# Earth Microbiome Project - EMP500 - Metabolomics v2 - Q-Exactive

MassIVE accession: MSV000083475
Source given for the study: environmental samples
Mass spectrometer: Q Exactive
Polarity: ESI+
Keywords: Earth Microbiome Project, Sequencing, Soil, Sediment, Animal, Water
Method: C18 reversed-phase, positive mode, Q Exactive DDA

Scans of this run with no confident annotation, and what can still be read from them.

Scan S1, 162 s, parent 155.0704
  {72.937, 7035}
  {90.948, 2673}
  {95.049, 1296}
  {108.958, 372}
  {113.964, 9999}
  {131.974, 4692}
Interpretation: Ion formula C8H11O3+; adduct and structure open. Some main peaks are unassigned, so the spectrum may be mixed.

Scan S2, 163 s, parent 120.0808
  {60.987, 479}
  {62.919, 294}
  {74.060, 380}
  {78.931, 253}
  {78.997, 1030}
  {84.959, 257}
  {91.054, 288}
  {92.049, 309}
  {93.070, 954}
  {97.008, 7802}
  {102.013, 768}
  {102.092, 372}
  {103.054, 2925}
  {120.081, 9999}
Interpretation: Ion formula C8H10N+; adduct and structure open.

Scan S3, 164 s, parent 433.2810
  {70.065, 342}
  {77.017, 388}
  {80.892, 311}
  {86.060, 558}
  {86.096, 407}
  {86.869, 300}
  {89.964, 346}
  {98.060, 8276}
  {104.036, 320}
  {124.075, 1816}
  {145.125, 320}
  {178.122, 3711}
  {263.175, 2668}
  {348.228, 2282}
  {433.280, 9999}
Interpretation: [M+H]+ of C23H36N4O4, probably O=C1CCCN1CCC(CC(CCN1CCCC1=O)N1CCCC1=O)N1CCCC1=O.
Ranked candidates for C23H36N4O4 [M+H]+: O=C1CCCN1CCC(CC(CCN1CCCC1=O)N1CCCC1=O)N1CCCC1=O (70%); other (30%)
Peak assignments: 433.280 = C23H37N4O4+ (precursor); 348.228 = C19H30N3O3+ loss of C4H7NO; 263.175 = C15H23N2O2+ loss of C8H14N2O2; 178.122 = C11H16NO+; 124.075 = C7H10NO+; 98.060 = C5H8NO+ (piece *CN1CCCC1=O); 86.096 = C5H12N+; 86.060 = C4H8NO+ (piece *N1CCCC1=O); 70.065 = C4H8N+ pyrrolinium (proline/pyrrolidine immonium)

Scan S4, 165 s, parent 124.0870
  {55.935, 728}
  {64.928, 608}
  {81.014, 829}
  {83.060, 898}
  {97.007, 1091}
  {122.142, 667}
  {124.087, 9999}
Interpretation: Ion formula C6H10N3+; adduct and structure open. A better scan would help confirm this.

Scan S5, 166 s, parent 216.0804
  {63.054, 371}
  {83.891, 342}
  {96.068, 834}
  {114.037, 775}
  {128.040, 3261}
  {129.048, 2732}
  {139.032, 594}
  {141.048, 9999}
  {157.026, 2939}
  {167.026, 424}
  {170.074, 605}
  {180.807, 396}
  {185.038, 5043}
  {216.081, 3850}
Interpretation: [M+H]+ of C8H13N3O2S; best candidate, uncertain: Ovothiol B, CNC(Cc1c(S)ncn1C)C(=O)O. Class: Carboxylic acids and derivatives.
Ranked candidates for C8H13N3O2S [M+H]+: Ovothiol B, CNC(Cc1c(S)ncn1C)C(=O)O (56%); other (44%)
Peak assignments: 216.081 = C8H14N3O2S+ (precursor); 185.038 = C7H9N2O2S+ loss of CH5N; 170.074 = C7H12N3S+ loss of CH2O2; 141.048 = C6H9N2S+ loss of C2H5NO2; 139.032 = C6H7N2S+ loss of C2H7NO2; 129.048 = C5H9N2S+ loss of C3H5NO2; 114.037 = C5H8NS+ loss of C3H6N2O2

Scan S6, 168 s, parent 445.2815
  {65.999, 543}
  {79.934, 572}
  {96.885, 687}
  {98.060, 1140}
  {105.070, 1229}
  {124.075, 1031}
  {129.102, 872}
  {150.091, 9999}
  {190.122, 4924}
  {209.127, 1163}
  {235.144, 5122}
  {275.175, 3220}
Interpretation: By mass alone: 150.091 C9H12NO+, 129.102 C6H13N2O+, 124.075 C7H10NO+, 105.070 C8H9+, 98.060 C5H8NO+.

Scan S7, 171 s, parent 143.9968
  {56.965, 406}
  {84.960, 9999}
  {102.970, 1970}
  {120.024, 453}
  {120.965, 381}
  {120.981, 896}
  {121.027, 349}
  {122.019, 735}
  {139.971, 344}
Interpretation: Reads as inorganic or metal-containing ion.

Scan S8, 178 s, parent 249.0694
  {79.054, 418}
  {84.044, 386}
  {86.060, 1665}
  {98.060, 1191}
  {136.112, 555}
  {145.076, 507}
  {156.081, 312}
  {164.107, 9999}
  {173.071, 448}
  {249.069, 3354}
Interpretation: Ion formula C12H13N2O2S+; adduct and structure open. A better scan would help confirm this. Some main peaks are unassigned, so the spectrum may be mixed.

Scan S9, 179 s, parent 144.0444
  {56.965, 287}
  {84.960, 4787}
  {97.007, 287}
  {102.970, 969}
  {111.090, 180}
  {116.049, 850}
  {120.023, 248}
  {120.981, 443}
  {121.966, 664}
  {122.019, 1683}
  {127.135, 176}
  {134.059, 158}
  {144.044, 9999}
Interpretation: Ion formula probably C9H6NO+. A better scan would help confirm this.

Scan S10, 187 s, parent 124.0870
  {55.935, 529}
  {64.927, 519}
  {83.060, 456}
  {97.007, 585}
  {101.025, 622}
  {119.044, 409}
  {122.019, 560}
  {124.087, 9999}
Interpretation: Ion formula probably C6H10N3+. A better scan would help confirm this.

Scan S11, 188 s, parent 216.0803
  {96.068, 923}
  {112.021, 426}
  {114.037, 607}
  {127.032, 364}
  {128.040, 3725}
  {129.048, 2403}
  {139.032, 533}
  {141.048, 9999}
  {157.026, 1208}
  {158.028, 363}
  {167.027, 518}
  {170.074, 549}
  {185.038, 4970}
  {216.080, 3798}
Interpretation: [M+H]+ of C8H13N3O2S; best candidate, uncertain: Ovothiol B, CNC(Cc1c(S)ncn1C)C(=O)O. Class: Carboxylic acids and derivatives.
Ranked candidates for C8H13N3O2S [M+H]+: Ovothiol B, CNC(Cc1c(S)ncn1C)C(=O)O (56%); other (44%)
Peak assignments: 216.080 = C8H14N3O2S+ (precursor); 185.038 = C7H9N2O2S+ loss of CH5N; 170.074 = C7H12N3S+ loss of CH2O2; 167.027 = C7H7N2OS+ loss of CH7NO; 141.048 = C6H9N2S+ loss of C2H5NO2; 139.032 = C6H7N2S+ loss of C2H7NO2; 129.048 = C5H9N2S+ loss of C3H5NO2; 114.037 = C5H8NS+ loss of C3H6N2O2; 112.021 = C5H6NS+ loss of C3H8N2O2

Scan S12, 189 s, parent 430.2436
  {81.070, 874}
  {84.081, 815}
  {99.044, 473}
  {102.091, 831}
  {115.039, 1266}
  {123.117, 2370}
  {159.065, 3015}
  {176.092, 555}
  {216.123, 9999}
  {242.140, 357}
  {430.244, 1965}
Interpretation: [M+H]+ of C21H35NO8, probably COC(=O)CCC(=O)OCCN1C(C)(C)CC(OC(=O)CCC(=O)OC)CC1(C)C. Class: Carboxylic acids and derivatives.
Ranked candidates for C21H35NO8 [M+H]+: COC(=O)CCC(=O)OCCN1C(C)(C)CC(OC(=O)CCC(=O)OC)CC1(C)C (78%); other (22%)
Peak assignments: 430.244 = C21H36NO8+ (precursor); 216.123 = C10H18NO4+; 176.092 = C7H14NO4+; 159.065 = C7H11O4+ (piece *CCOC(=O)CCC(=O)OC); 123.117 = C9H15+; 115.039 = C5H7O3+ (piece *C(=O)CCC(=O)OC); 102.091 = C5H12NO+; 99.044 = C5H7O2+; 84.081 = C5H10N+ tetrahydropyridinium (piperidine type); 81.070 = C6H9+

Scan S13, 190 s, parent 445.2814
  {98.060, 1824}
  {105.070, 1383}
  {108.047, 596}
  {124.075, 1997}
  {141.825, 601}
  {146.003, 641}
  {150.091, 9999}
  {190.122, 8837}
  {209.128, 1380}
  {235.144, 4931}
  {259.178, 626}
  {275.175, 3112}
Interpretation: By mass alone: 150.091 C9H12NO+, 124.075 C7H10NO+, 105.070 C8H9+, 98.060 C5H8NO+.

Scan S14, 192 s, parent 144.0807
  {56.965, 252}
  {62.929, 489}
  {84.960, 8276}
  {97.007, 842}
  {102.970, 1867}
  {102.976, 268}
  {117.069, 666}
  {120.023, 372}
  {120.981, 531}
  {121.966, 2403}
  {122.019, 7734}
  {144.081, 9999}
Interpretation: Ion formula C10H10N+; adduct and structure open. Another ion of the same compound would help confirm this. Some main peaks are unassigned, so the spectrum may be mixed.

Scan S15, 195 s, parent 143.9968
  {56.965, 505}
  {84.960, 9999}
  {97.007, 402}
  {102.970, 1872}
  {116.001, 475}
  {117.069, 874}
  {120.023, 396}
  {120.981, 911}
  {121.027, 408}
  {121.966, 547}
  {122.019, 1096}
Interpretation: Reads as inorganic or metal-containing ion.

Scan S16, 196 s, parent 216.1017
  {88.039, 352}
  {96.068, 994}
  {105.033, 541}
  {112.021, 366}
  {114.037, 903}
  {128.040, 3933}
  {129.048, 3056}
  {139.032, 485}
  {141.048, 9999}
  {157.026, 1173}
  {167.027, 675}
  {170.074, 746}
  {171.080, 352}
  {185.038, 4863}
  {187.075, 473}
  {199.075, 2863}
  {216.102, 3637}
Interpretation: Ion formula C13H14NO2+; adduct and structure open. A better scan would help confirm this. Some main peaks are unassigned, so the spectrum may be mixed.
